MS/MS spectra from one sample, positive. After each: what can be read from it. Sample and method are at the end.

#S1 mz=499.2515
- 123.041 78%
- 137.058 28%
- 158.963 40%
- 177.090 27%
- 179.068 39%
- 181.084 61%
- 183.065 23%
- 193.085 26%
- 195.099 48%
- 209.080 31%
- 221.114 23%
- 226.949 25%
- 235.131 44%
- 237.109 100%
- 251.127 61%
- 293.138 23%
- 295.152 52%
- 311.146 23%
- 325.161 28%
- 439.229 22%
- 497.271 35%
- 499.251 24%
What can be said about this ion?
Best ion formula, uncertain: C23H40NaO10+. A better scan would help confirm this. tR 684 s.
Annotated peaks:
137.058 = C6H10NaO2+
177.090 = C9H14NaO2+
179.068 = C8H12NaO3+
181.084 = C8H14NaO3+
183.065 = C9H11O4+
195.099 = C9H16NaO3+
209.080 = C9H14NaO4+
221.114 = C11H18NaO3+
235.131 = C12H20NaO3+
293.138 = C14H22NaO5+
295.152 = C14H24NaO5+
311.146 = C14H24NaO6+ loss of C9H16O4
325.161 = C15H26NaO6+ loss of C8H14O4
439.229 = C21H36NaO8+ loss of C2H4O2
499.251 = C23H40NaO10+ precursor

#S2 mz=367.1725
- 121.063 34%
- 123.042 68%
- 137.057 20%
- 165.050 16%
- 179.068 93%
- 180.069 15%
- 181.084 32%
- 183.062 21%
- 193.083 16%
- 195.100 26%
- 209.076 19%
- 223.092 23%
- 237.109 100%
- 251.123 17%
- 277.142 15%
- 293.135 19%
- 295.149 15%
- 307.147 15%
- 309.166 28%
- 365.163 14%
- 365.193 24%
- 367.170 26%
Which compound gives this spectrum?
Likely formula C17H28O7 ([M+Na]+, ion C17H28NaO7+). A better scan would help confirm this. tR 695 s.
Annotated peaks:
121.063 = C6H10NaO+
137.057 = C6H10NaO2+
179.068 = C8H12NaO3+ loss of C9H16O4
181.084 = C8H14NaO3+ loss of C9H14O4
183.062 = C7H12NaO4+ loss of C10H16O3
193.083 = C9H14NaO3+ loss of C8H14O4
195.100 = C9H16NaO3+ loss of C8H12O4
293.135 = C14H22NaO5+ loss of C3H6O2
309.166 = C15H26NaO5+ loss of C2H2O2

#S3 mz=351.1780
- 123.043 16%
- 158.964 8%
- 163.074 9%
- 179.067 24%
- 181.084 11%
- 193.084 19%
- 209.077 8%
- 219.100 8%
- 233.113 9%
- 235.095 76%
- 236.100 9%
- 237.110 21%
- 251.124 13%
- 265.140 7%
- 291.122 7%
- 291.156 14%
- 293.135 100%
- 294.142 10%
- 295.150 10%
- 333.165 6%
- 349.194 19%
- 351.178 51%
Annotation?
Likely formula C17H28O6 ([M+Na]+, ion C17H28NaO6+). tR 702 s.
Annotated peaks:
163.074 = C8H12NaO2+ loss of C9H16O4
179.067 = C8H12NaO3+ loss of C9H16O3
181.084 = C8H14NaO3+ loss of C9H14O3
193.084 = C9H14NaO3+ loss of C8H14O3
209.077 = C9H14NaO4+ loss of C8H14O2
219.100 = C11H16NaO3+ loss of C6H12O3
235.095 = C11H16NaO4+ loss of C6H12O2
251.124 = C12H20NaO4+ loss of C5H8O2
265.140 = C13H22NaO4+ loss of C4H6O2
291.122 = C14H20NaO5+ loss of C3H8O
291.156 = C15H24NaO4+ loss of C2H4O2
293.135 = C14H22NaO5+ loss of C3H6O
351.178 = C17H28NaO6+ precursor

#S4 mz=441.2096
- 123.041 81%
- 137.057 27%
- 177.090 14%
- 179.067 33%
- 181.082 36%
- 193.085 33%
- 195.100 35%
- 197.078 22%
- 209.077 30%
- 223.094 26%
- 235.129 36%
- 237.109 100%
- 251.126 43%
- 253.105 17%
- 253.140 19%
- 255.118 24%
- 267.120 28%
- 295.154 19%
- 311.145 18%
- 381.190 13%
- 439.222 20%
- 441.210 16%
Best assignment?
Likely formula C20H34O9 ([M+Na]+, ion C20H34NaO9+). tR 704 s.
Annotated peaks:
137.057 = C6H10NaO2+
177.090 = C9H14NaO2+
179.067 = C8H12NaO3+
193.085 = C9H14NaO3+
195.100 = C9H16NaO3+
197.078 = C8H14NaO4+
223.094 = C10H16NaO4+
251.126 = C12H20NaO4+ loss of C8H14O5
253.105 = C11H18NaO5+ loss of C9H16O4
253.140 = C12H22NaO4+ loss of C8H12O5
267.120 = C12H20NaO5+ loss of C8H14O4
311.145 = C14H24NaO6+ loss of C6H10O3
381.190 = C18H30NaO7+ loss of C2H4O2
441.210 = C20H34NaO9+ precursor

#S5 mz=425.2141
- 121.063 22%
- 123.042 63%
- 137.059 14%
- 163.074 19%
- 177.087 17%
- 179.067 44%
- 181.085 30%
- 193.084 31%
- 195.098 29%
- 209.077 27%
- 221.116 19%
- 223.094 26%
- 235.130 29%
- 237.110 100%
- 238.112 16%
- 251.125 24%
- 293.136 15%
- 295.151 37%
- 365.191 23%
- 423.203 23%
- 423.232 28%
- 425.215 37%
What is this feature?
Likely formula C20H34O8 ([M+Na]+, ion C20H34NaO8+). tR 708 s.
Annotated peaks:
121.063 = C6H10NaO+
137.059 = C6H10NaO2+
163.074 = C8H12NaO2+
179.067 = C8H12NaO3+
181.085 = C8H14NaO3+
193.084 = C9H14NaO3+
221.116 = C11H18NaO3+
223.094 = C10H16NaO4+
235.130 = C12H20NaO3+ loss of C8H14O5
251.125 = C12H20NaO4+ loss of C8H14O4
293.136 = C14H22NaO5+ loss of C6H12O3
295.151 = C14H24NaO5+ loss of C6H10O3
425.215 = C20H34NaO8+ precursor

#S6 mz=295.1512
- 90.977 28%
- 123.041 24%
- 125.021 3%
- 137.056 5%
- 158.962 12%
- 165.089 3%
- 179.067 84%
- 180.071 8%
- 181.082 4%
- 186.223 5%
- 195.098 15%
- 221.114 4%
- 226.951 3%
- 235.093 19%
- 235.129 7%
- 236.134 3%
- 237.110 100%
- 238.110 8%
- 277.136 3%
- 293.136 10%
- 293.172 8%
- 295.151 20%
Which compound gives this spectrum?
Best ion formula, uncertain: C14H24NaO5+. tR 712 s.
Annotated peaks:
179.067 = C8H12NaO3+ loss of C6H12O2
195.098 = C9H16NaO3+ loss of C5H8O2
235.093 = C11H16NaO4+ loss of C3H8O
295.151 = C14H24NaO5+ precursor
Chance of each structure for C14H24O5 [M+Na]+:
16% 1,2-bis[(4S)-2,2-dimethyl-1,3-dioxolan-4-yl]but-3-en-2-ol, C=CC(O)(CC1COC(C)(C)O1)C1COC(C)(C)O1
84% none of these

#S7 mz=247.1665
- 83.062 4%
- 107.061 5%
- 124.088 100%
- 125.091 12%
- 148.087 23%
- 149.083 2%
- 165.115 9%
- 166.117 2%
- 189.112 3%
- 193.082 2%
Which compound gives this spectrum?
Best ion formula, uncertain: C12H19N6+. tR 713 s.
Annotated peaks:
107.061 = C6H7N2+ loss of C6H12N4
124.088 = C6H10N3+ loss of C6H9N3
148.087 = C8H10N3+ loss of C4H9N3

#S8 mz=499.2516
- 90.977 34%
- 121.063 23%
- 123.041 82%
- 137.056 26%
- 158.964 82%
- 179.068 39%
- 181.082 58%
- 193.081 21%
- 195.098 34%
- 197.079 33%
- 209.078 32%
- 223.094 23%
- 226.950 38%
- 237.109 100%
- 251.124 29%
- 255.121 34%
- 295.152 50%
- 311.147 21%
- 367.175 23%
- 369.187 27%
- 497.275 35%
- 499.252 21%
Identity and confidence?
Best ion formula, uncertain: C23H40NaO10+. A better scan would help confirm this. tR 717 s.
Annotated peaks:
121.063 = C6H10NaO+
179.068 = C8H12NaO3+
195.098 = C9H16NaO3+
197.079 = C8H14NaO4+
209.078 = C9H14NaO4+
223.094 = C10H16NaO4+
295.152 = C14H24NaO5+
311.147 = C14H24NaO6+ loss of C9H16O4
367.175 = C17H28NaO7+ loss of C6H12O3
369.187 = C17H30NaO7+ loss of C6H10O3
499.252 = C23H40NaO10+ precursor

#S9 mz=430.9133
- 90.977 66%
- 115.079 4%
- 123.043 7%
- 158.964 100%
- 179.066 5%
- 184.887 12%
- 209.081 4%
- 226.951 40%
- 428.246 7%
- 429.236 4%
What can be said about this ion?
Likely inorganic or metal-containing ion. tR 728 s.

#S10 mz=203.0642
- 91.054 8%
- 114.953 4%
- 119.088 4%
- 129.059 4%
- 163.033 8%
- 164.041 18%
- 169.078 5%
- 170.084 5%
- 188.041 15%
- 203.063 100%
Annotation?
Best ion formula, uncertain: C11H11N2S+. tR 729 s.
Annotated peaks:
91.054 = C7H7+ loss of C4H4N2S
163.033 = C8H7N2S+ loss of C3H4
164.041 = C8H8N2S+•
170.084 = C11H10N2+•
188.041 = C10H8N2S+•
203.063 = C11H11N2S+ precursor
Chance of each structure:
7% 1,4-dimethyl-[1,3]thiazolo[3,2-a]benzimidazol-4-ium, Cc1csc2n1c1ccccc1[n+]2C as [M]+
4% 1-methyl-2-prop-2-ynylsulfanylbenzimidazole, C#CCSc1nc2ccccc2n1C as [M+H]+
89% none of these

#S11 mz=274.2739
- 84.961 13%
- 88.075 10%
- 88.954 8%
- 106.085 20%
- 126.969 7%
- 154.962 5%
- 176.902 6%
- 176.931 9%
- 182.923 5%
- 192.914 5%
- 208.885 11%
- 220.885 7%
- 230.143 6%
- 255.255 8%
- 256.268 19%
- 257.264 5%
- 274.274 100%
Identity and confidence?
Composition C16H36NO2+; not identified further. tR 734 s.

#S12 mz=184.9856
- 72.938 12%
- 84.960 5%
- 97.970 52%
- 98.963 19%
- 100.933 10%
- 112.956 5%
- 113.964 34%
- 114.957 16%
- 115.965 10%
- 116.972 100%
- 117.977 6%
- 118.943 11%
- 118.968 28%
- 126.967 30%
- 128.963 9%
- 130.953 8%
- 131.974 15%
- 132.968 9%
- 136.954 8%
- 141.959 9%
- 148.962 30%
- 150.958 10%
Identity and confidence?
Likely inorganic or metal-containing ion. tR 735 s.

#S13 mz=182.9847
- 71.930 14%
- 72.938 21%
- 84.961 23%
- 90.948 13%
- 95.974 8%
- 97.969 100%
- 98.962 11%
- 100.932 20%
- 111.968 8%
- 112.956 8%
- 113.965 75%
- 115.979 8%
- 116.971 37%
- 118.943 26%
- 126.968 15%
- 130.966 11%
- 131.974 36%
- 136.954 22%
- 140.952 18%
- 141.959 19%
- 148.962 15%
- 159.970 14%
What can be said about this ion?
Likely inorganic or metal-containing ion. tR 738 s.

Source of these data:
Organism or sample type: Ceratotherium simum simum
Mass spectrometer: maXis
Preparation in this study: Serum extracted with methanol; C18 reversed-phase UHPLC on Bruker maXis Q-TOF, positive mode LC-MS/MS.
Material: serum
Treatment: undigested
Extract: methanol
Study: SD Zoo - Rhino serum - 2020
MassIVE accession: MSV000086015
